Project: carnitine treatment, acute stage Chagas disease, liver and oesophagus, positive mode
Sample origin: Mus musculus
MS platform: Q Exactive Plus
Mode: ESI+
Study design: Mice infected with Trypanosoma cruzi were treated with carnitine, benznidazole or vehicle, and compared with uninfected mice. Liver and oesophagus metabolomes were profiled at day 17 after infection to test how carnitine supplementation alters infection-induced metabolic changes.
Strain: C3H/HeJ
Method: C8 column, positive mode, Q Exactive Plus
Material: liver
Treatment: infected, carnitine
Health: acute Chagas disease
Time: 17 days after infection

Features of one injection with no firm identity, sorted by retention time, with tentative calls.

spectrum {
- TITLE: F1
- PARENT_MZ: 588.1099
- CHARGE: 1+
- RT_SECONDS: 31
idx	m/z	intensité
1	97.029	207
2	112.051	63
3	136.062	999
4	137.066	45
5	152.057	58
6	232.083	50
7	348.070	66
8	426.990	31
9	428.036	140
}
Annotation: [M+H]+ of C17H27N5O14P2; a weak lead is CCOC1OC(COP(=O)(O)OP(=O)(O)OCC2OC(n3cnc4c(N)ncnc43)C(O)C2O)C(O)C1O or something close to it.
Peak formulas, by exact mass: m/z 97.029 C5H5O2+ | m/z 112.051 C4H6N3O+
Candidates for C17H27N5O14P2 [M+H]+, with the chance of each: CCOC1OC(COP(=O)(O)OP(=O)(O)OCC2OC(n3cnc4c(N)ncnc43)C(O)C2O)C(O)C1O, p=69% | something else, p=31%

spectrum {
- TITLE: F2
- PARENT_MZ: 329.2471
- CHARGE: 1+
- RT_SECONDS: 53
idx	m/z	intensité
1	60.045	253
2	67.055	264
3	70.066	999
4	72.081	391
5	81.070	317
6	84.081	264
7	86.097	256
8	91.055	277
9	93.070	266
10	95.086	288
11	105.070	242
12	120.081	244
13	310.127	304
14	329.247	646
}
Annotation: Low-mass fragments fit 120.081 C8H10N+, 105.070 C8H9+, 95.086 C7H11+, 93.070 C7H9+, 91.055 C7H7+, 86.097 C5H12N+, 84.081 C5H10N+, 81.070 C6H9+, 72.081 C4H10N+, 70.066 C4H8N+, 67.055 C5H7+, 60.045 C2H6NO+. No confident formula. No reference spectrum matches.

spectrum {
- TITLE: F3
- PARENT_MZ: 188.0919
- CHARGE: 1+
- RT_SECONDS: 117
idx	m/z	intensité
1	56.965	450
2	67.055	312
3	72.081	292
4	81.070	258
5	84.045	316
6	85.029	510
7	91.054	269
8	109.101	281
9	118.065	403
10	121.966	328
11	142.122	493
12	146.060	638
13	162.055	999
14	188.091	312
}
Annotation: Tentative composition C8H14NO4+.

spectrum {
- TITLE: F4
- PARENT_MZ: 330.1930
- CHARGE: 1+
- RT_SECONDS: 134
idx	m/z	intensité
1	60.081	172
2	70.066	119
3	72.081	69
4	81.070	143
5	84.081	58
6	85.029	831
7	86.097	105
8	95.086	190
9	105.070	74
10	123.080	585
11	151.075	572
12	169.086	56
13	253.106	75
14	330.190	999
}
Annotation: Ion formula C16H28NO6+; adduct and structure open. Class: Fatty Acyls.
Peak formulas, by exact mass: m/z 60.081 C3H10N+ | m/z 70.066 C4H8N+ | m/z 72.081 C4H10N+ | m/z 81.070 C6H9+ | m/z 84.081 C5H10N+ | m/z 85.029 C4H5O2+ | m/z 86.097 C5H12N+ | m/z 95.086 C7H11+ | m/z 105.070 C8H9+ | m/z 123.080 C8H11O+ | m/z 151.075 C9H11O2+ | m/z 169.086 C9H13O3+ | m/z 253.106 C13H17O5+ (loss of C3H11NO) | m/z 330.190 C16H28NO6+ (precursor)

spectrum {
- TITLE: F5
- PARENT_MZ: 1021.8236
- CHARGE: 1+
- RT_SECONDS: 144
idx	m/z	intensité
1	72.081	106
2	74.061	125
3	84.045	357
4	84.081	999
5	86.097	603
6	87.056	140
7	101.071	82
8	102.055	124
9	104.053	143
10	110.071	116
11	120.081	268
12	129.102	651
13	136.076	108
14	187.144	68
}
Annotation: Low-mass fragments fit 120.081 C8H10N+, 110.071 C5H8N3+, 102.055 C4H8NO2+, 101.071 C4H9N2O+, 87.056 C3H7N2O+, 86.097 C5H12N+, 84.081 C5H10N+, 84.045 C4H6NO+, 74.061 C3H8NO+, 72.081 C4H10N+. No confident formula. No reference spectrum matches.

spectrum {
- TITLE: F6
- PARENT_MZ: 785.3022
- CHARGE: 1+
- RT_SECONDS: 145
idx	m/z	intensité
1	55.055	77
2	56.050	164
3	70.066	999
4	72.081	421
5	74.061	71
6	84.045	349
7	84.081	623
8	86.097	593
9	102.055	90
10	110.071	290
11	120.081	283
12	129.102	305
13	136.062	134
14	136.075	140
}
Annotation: Low-mass fragments fit 120.081 C8H10N+, 110.071 C5H8N3+, 102.055 C4H8NO2+, 86.097 C5H12N+, 84.081 C5H10N+, 84.045 C4H6NO+, 74.061 C3H8NO+, 72.081 C4H10N+, 70.066 C4H8N+, 56.050 C3H6N+, 55.055 C4H7+. No confident formula. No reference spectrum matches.

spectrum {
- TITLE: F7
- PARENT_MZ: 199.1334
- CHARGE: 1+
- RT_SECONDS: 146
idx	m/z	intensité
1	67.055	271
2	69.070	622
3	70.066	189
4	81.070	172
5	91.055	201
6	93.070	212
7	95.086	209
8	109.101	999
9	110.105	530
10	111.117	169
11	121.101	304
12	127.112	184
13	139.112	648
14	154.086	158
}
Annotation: Losses from the precursor: C2H4O2 to 139.112. Low-mass fragments fit 121.101 C9H13+, 111.117 C8H15+, 109.101 C8H13+, 95.086 C7H11+, 93.070 C7H9+, 81.070 C6H9+, 69.070 C5H9+, 67.055 C5H7+. No confident formula. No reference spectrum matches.

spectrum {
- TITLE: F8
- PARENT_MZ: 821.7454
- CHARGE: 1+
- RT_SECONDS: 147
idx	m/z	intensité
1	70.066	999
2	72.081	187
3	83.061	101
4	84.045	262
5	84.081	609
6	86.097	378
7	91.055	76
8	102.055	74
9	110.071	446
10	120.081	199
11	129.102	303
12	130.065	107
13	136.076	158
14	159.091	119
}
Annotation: Low-mass fragments fit 159.091 C10H11N2+, 130.065 C9H8N+, 120.081 C8H10N+, 110.071 C5H8N3+, 102.055 C4H8NO2+, 91.055 C7H7+, 86.097 C5H12N+, 84.081 C5H10N+, 84.045 C4H6NO+, 83.061 C4H7N2+, 72.081 C4H10N+, 70.066 C4H8N+. No confident formula. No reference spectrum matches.

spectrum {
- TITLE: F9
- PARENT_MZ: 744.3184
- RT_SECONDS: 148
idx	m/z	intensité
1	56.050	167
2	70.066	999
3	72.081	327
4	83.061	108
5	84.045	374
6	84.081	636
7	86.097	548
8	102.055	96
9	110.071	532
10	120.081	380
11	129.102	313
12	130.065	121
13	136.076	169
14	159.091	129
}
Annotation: Low-mass fragments fit 159.091 C10H11N2+, 130.065 C9H8N+, 120.081 C8H10N+, 110.071 C5H8N3+, 102.055 C4H8NO2+, 86.097 C5H12N+, 84.081 C5H10N+, 84.045 C4H6NO+, 83.061 C4H7N2+, 72.081 C4H10N+, 70.066 C4H8N+, 56.050 C3H6N+. No confident formula. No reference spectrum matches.

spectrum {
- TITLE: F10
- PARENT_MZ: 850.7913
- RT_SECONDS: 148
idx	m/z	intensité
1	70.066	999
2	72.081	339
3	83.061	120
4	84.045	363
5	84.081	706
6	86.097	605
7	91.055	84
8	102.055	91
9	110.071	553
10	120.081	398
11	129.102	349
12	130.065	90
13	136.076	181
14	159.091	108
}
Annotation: Low-mass fragments fit 159.091 C10H11N2+, 130.065 C9H8N+, 120.081 C8H10N+, 110.071 C5H8N3+, 102.055 C4H8NO2+, 91.055 C7H7+, 86.097 C5H12N+, 84.081 C5H10N+, 84.045 C4H6NO+, 83.061 C4H7N2+, 72.081 C4H10N+, 70.066 C4H8N+. No confident formula. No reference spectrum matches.

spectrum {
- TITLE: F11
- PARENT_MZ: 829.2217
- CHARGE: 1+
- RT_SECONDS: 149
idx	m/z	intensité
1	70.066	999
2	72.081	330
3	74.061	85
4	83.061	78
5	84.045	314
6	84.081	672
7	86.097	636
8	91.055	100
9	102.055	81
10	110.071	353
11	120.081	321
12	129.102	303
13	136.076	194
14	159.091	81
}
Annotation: Low-mass fragments fit 159.091 C10H11N2+, 120.081 C8H10N+, 110.071 C5H8N3+, 102.055 C4H8NO2+, 91.055 C7H7+, 86.097 C5H12N+, 84.081 C5H10N+, 84.045 C4H6NO+, 83.061 C4H7N2+, 74.061 C3H8NO+, 72.081 C4H10N+, 70.066 C4H8N+. No confident formula. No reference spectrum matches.

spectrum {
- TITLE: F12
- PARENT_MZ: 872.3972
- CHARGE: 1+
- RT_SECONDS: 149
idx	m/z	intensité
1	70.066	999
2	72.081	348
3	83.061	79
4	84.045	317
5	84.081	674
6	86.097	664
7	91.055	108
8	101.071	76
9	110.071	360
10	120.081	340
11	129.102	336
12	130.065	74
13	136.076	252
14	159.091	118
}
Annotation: Low-mass fragments fit 159.091 C10H11N2+, 130.065 C9H8N+, 120.081 C8H10N+, 110.071 C5H8N3+, 101.071 C4H9N2O+, 91.055 C7H7+, 86.097 C5H12N+, 84.081 C5H10N+, 84.045 C4H6NO+, 83.061 C4H7N2+, 72.081 C4H10N+, 70.066 C4H8N+. No confident formula. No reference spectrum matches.

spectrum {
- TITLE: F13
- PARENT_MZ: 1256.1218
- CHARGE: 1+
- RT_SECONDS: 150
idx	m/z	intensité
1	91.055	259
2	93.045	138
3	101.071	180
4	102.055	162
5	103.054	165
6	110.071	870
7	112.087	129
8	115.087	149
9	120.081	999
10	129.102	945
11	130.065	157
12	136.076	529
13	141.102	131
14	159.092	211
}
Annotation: Low-mass fragments fit 159.092 C10H11N2+, 130.065 C9H8N+, 120.081 C8H10N+, 115.087 C5H11N2O+, 112.087 C5H10N3+, 110.071 C5H8N3+, 103.054 C8H7+, 102.055 C4H8NO2+, 101.071 C4H9N2O+, 93.045 C5H5N2+, 91.055 C7H7+. No confident formula. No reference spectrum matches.

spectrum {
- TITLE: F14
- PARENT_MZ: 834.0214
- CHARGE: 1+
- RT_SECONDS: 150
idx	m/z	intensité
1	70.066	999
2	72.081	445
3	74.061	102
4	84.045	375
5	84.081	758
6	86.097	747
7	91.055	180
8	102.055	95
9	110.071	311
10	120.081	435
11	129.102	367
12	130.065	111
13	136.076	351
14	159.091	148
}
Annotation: Low-mass fragments fit 159.091 C10H11N2+, 130.065 C9H8N+, 120.081 C8H10N+, 110.071 C5H8N3+, 102.055 C4H8NO2+, 91.055 C7H7+, 86.097 C5H12N+, 84.081 C5H10N+, 84.045 C4H6NO+, 74.061 C3H8NO+, 72.081 C4H10N+, 70.066 C4H8N+. No confident formula. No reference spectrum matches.

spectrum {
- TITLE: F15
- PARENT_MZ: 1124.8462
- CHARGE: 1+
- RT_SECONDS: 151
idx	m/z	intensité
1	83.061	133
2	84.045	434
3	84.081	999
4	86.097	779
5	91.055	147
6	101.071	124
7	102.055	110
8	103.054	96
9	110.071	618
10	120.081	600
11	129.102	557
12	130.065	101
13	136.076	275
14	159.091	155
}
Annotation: Low-mass fragments fit 159.091 C10H11N2+, 130.065 C9H8N+, 120.081 C8H10N+, 110.071 C5H8N3+, 103.054 C8H7+, 102.055 C4H8NO2+, 101.071 C4H9N2O+, 91.055 C7H7+, 86.097 C5H12N+, 84.081 C5H10N+, 84.045 C4H6NO+, 83.061 C4H7N2+. No confident formula. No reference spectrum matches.
